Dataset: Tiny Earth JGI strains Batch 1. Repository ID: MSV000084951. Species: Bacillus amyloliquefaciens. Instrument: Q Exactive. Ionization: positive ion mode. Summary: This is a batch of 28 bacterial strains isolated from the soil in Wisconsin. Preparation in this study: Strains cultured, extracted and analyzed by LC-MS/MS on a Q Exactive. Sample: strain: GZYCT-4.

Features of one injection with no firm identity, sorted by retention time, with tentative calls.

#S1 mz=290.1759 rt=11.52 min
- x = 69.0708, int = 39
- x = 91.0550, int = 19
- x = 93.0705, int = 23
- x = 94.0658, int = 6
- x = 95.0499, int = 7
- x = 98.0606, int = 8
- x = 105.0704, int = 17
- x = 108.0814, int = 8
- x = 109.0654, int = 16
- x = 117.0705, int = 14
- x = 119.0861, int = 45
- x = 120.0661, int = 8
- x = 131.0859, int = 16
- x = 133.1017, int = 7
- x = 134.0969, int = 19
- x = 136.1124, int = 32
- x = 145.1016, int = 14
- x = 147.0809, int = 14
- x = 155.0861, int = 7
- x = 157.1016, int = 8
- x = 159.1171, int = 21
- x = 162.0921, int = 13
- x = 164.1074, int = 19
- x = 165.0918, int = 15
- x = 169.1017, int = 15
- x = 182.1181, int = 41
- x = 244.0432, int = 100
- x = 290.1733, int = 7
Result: Fragments with one fitting formula: 169.1017 C13H13+, 165.0918 C10H13O2+, 164.1074 C10H14NO+, 159.1171 C12H15+, 157.1016 C12H13+, 155.0861 C12H11+, 145.1016 C11H13+, 136.1124 C9H14N+, 134.0969 C9H12N+, 133.1017 C10H13+, 131.0859 C10H11+, 120.0661 C4H10NO3+, 119.0861 C9H11+, 117.0705 C9H9+, 109.0654 C7H9O+, 108.0814 C7H10N+, 105.0704 C8H9+, 98.0606 C5H8NO+, 95.0499 C6H7O+, 94.0658 C6H8N+, 93.0705 C7H9+, 91.0550 C7H7+. No confident formula. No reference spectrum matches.

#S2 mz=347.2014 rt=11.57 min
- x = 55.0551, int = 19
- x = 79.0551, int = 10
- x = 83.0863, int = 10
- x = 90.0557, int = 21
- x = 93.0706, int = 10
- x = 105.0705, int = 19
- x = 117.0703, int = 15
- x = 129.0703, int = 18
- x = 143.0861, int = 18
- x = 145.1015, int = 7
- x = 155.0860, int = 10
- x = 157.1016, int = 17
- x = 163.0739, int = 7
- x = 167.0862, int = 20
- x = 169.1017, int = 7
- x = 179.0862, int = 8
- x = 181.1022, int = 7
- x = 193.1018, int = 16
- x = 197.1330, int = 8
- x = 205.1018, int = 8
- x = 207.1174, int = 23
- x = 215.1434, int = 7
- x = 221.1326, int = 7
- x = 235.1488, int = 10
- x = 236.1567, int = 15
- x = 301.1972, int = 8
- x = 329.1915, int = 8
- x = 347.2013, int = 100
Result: Neutral losses: H2O to 329.1915, CH2O2 to 301.1972. Fragments with one fitting formula: 169.1017 C13H13+, 157.1016 C12H13+, 155.0860 C12H11+, 145.1015 C11H13+, 143.0861 C11H11+, 129.0703 C10H9+, 117.0703 C9H9+, 105.0705 C8H9+, 93.0706 C7H9+, 90.0557 C3H8NO2+, 83.0863 C6H11+. No confident formula. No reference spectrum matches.

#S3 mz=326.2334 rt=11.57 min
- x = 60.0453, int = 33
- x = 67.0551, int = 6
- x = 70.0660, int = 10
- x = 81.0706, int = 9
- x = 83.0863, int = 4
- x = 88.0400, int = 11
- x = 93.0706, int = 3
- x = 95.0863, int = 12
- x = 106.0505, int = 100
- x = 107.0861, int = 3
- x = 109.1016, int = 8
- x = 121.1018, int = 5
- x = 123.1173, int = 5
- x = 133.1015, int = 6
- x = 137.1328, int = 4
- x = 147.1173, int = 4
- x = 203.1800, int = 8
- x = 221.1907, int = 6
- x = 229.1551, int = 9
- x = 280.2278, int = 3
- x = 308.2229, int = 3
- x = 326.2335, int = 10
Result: Likely formula C18H31NO4 ([M+H]+, ion C18H32NO4+). Class: Carboxylic acids and derivatives. Confidence 0.85.
Peak formulas, by exact mass: 60.0453 C2H6NO+; 67.0551 C5H7+; 70.0660 C4H8N+; 81.0706 C6H9+; 88.0400 C3H6NO2+; 95.0863 C7H11+; 106.0505 C3H8NO3+; 109.1016 C8H13+; 121.1018 C9H13+; 123.1173 C9H15+; 133.1015 C10H13+; 137.1328 C10H17+; 147.1173 C11H15+; 203.1800 C15H23+; 221.1907 C15H25O+; 326.2335 precursor
